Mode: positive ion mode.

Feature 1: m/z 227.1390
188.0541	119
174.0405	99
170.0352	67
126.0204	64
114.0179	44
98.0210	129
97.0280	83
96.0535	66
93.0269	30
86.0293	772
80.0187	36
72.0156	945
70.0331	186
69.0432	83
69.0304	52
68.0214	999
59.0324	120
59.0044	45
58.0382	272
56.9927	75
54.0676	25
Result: Tentative composition C11H19N2O3+. This scan alone may not settle the call. Some main peaks are unassigned, so the spectrum may be mixed. Eluted at 1.0 min.

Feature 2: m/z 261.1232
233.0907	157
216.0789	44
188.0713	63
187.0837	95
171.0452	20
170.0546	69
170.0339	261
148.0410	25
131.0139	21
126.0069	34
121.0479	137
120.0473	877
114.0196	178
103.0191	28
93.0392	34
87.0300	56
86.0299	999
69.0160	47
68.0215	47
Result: The ion is C14H17N2O3+. This scan alone may not settle the call. Some main peaks are unassigned, so the spectrum may be mixed. Eluted at 1.1 min.

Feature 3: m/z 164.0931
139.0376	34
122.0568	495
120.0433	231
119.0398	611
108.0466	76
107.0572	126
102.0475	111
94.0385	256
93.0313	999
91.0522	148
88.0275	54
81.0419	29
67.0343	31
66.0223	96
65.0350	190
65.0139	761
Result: [M+H]+ of C7H9N5, probably 6-dimethylaminopurine, CN(C)c1ncnc2nc[nH]c12. Eluted at 0.9 min.
Peak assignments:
- 65.0139 C3HN2+ (C4H9N3 lost)
- 94.0385 C4H4N3+ (C3H6N2 lost)
Candidates, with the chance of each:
- 6-dimethylaminopurine, CN(C)c1ncnc2nc[nH]c12 as [M+H]+ 74%
- 1,3-dimethyl-7H-purin-3-ium-6-imine, Cn1c[n+](C)c2nc[nH]c2c1=N as [M]+ 4%
- other 22%

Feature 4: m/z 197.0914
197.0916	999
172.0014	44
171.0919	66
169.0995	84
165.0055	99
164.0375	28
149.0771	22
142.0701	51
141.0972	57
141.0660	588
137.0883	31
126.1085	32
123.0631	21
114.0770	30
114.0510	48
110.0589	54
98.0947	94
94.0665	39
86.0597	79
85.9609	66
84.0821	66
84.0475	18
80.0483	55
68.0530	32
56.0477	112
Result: The ion is C9H13N2O3+. This scan alone may not settle the call. Eluted at 0.8 min.
Peak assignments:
- 56.0477 C3H6N+ (C6H7NO3 lost)
- 80.0483 C5H6N+ (C4H7NO3 lost)
- 84.0821 C5H10N+ (C4H3NO3 lost)
- 86.0597 C4H8NO+ (C5H5NO2 lost)
- 98.0947 C6H12N+ (C3HNO3 lost)
- 110.0589 C6H8NO+ (C3H5NO2 lost)
- 141.0660 C6H9N2O2+ (C3H4O lost)
- 197.0916 C9H13N2O3+ (precursor)
Candidates, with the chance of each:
- CC=C1NC(=O)C2CC(O)CN2C1=O as [M+H]+ (in silico) 10%
- O=C1NC(CCO)C(=O)N2CC(O)CC12 as [M+H-H2O]+ 5%
- other 85%

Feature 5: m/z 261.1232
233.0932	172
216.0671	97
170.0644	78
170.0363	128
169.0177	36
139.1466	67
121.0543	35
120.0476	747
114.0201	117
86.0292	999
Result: The ion is C14H17N2O3+. This scan alone may not settle the call. Eluted at 1.1 min.

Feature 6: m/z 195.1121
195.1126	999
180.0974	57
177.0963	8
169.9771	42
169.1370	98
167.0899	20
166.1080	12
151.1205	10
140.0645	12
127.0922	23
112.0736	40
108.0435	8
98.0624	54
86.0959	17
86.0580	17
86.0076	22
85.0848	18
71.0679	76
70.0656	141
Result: The ion is C10H15N2O2+. This scan alone may not settle the call. Eluted at 0.9 min.

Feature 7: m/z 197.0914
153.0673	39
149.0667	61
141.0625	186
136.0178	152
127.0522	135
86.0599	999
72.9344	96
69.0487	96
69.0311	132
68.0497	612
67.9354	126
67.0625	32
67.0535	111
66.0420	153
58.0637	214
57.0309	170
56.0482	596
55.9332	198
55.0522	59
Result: Tentative composition C9H13N2O3+. This scan alone may not settle the call. Eluted at 0.8 min.
Peak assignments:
- 56.0482 C3H6N+ (C6H7NO3 lost)
- 58.0637 C3H8N+ (C6H5NO3 lost)
- 67.0535 C5H7+ (C4H6N2O3 lost)
- 68.0497 C4H6N+ (C5H7NO3 lost)
- 86.0599 C4H8NO+ (C5H5NO2 lost)

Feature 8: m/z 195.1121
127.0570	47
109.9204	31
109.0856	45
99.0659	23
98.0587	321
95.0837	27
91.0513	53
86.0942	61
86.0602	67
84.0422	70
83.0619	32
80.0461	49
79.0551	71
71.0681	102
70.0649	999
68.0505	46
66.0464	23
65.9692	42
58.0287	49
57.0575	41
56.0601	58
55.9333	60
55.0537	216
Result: [M+H]+ of C10H14N2O2; a weak lead is O=C1C2CCCN2C(=O)C2CCCN12 or something close to it. Eluted at 0.9 min.
Peak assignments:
- 55.0537 C4H7+ (C6H8N2O2 lost)
- 58.0287 C2H4NO+ (C8H11NO lost)
- 68.0505 C4H6N+ (C6H9NO2 lost)
- 70.0649 C4H8N+ (C6H7NO2 lost)
- 79.0551 C6H7+ (C4H8N2O2 lost)
- 86.0602 C4H8NO+ (C6H7NO lost)
- 91.0513 C2H7N2O2+ (C8H8 lost)
- 98.0587 C5H8NO+ (C5H7NO lost)
Candidates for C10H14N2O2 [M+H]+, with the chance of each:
- O=C1C2CCCN2C(=O)C2CCCN12 60%
- other 40%

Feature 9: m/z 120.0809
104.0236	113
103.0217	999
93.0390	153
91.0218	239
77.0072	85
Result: Tentative composition C8H10N+. Eluted at 1.1 min.

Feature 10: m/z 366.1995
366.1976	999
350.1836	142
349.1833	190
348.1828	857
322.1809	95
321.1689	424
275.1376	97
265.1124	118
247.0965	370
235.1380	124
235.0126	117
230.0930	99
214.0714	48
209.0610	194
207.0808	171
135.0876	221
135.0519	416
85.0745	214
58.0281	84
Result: Losses from the precursor: C3H9NO2 to 275.1376. Low-mass fragments fit 85.0745 C4H9N2+, 58.0281 C2H4NO+. Formula: undetermined. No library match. Eluted at 1.0 min.

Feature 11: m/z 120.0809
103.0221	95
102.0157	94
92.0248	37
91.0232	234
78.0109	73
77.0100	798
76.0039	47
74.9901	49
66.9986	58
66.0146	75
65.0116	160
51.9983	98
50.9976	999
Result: Tentative composition C8H10N+. This scan alone may not settle the call. Some main peaks are unassigned, so the spectrum may be mixed. Eluted at 1.1 min.

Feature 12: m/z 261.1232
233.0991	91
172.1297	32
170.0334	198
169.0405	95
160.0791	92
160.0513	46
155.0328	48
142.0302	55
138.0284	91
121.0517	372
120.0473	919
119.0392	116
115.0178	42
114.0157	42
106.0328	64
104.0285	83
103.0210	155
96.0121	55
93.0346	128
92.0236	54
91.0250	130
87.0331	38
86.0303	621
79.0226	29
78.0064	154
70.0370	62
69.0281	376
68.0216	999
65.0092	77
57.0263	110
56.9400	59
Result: Tentative composition C14H17N2O3+. Some main peaks are unassigned, so the spectrum may be mixed. Eluted at 1.0 min.

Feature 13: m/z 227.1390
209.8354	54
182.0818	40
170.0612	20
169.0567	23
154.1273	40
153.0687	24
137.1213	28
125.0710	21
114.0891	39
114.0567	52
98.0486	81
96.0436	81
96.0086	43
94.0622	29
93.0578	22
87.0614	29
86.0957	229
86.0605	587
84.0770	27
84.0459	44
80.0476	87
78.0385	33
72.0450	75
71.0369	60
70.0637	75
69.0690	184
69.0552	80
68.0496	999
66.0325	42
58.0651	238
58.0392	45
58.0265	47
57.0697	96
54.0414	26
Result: [M+H]+ of C11H18N2O3; a weak lead is cyclo(L-Leu-L-4-Hyp), CC(C)CC1NC(=O)C2CC(O)CN2C1=O or something close to it. Class: Carboxylic acids and derivatives. Eluted at 0.9 min.
Peak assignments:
- 57.0697 C4H9+ (C7H10N2O3 lost)
- 58.0651 C3H8N+ (C8H11NO3 lost)
- 66.0325 C4H4N+ (C7H15NO3 lost)
- 68.0496 C4H6N+ (C7H13NO3 lost)
- 69.0690 C5H9+ (C6H10N2O3 lost)
- 70.0637 C4H8N+ (C7H11NO3 lost)
- 72.0450 C3H6NO+ (C8H13NO2 lost)
- 80.0476 C5H6N+ (C6H13NO3 lost)
- 86.0605 C4H8NO+ (C7H11NO2 lost)
- 86.0957 C5H12N+ (C6H7NO3 lost)
- 96.0086 C4H2NO2+ (C7H17NO lost)
- 96.0436 C5H6NO+ (C6H13NO2 lost)
Candidates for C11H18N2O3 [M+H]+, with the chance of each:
- cyclo(L-Leu-L-4-Hyp), CC(C)CC1NC(=O)C2CC(O)CN2C1=O 21%
- CC(C)CC1NC(=O)C2C(O)CCN2C1=O 6%
- CCC(C)C1NC(=O)C2CC(O)CN2C1=O 4%
- CCC(C)C1NC(=O)C2C(O)CCN2C1=O 4%
- other 65%

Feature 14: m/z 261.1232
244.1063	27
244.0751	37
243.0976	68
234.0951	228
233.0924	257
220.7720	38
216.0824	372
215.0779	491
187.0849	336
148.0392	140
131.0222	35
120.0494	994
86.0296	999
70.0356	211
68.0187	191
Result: The ion is C14H17N2O3+. Eluted at 1.0 min.

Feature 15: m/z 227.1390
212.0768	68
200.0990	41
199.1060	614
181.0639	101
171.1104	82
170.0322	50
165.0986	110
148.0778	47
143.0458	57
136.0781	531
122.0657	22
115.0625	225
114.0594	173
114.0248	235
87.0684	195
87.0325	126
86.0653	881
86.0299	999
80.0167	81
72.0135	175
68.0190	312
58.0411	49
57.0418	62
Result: C11H19N2O3+; most likely C11H18N2O3 as [M+H]+. No structure assigned. Some main peaks are unassigned, so the spectrum may be mixed. Eluted at 1.0 min.

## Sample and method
Sample origin: Antarctic bacteria
Mass spectrometer: Agilent QTOF
Preparation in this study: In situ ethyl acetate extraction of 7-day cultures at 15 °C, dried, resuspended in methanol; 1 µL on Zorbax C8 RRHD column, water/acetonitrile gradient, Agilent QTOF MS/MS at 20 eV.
Sample: treatment: untreated control; medium: M1
Dataset: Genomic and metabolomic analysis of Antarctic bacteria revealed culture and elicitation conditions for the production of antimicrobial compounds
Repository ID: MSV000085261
